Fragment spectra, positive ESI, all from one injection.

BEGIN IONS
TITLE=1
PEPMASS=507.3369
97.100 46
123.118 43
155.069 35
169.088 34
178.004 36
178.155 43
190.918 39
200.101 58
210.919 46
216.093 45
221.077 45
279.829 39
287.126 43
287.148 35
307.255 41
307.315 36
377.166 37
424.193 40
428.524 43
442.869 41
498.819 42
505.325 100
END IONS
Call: Tentative composition C29H47O7+. This scan alone may not settle the call. Elutes at 6.2 min.

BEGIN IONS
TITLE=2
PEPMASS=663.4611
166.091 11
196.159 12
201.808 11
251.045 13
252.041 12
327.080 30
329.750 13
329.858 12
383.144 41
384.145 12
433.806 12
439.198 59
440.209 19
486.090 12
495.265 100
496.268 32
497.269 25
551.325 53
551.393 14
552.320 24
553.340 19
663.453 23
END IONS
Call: Likely Tris(2,4-di-tert-butylphenyl)phosphate, CC(C)(C)c1ccc(OP(=O)(Oc2ccc(C(C)(C)C)cc2C(C)(C)C)Oc2ccc(C(C)(C)C)cc2C(C)(C)C)c(C(C)(C)C)c1 (C42H63O4P, [M+H]+). This scan alone may not settle the call. (p = 0.70). Elutes at 6.3 min.
Structure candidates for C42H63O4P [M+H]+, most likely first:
0.70 Tris(2,4-di-tert-butylphenyl)phosphate, CC(C)(C)c1ccc(OP(=O)(Oc2ccc(C(C)(C)C)cc2C(C)(C)C)Oc2ccc(C(C)(C)C)cc2C(C)(C)C)c(C(C)(C)C)c1
0.03 tris(3,5-ditert-butylphenyl) phosphate, CC(C)(C)c1cc(OP(=O)(Oc2cc(C(C)(C)C)cc(C(C)(C)C)c2)Oc2cc(C(C)(C)C)cc(C(C)(C)C)c2)cc(C(C)(C)C)c1
0.27 other

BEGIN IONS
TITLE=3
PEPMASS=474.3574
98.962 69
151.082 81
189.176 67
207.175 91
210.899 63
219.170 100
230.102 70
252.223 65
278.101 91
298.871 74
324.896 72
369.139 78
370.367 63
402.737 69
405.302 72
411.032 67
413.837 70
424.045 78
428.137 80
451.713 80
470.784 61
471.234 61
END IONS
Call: Tentative composition C29H48NO4+. Another ion of the same compound would help confirm this. Elutes at 6.4 min.

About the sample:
MS platform: maXis
Preparation in this study: Stock compounds (10 mM DMSO) pooled per row into methanol, diluted to 10 µM; Kinetex C18 column, 7 min water-acetonitrile gradient with 0.1% formic acid; Bruker maXis qTOF, positive ESI, data-dependent MS/MS.
Dose: 10 µM
Extract: methanol
Run type: standard
Study: NIH Pharmacologically Active Library
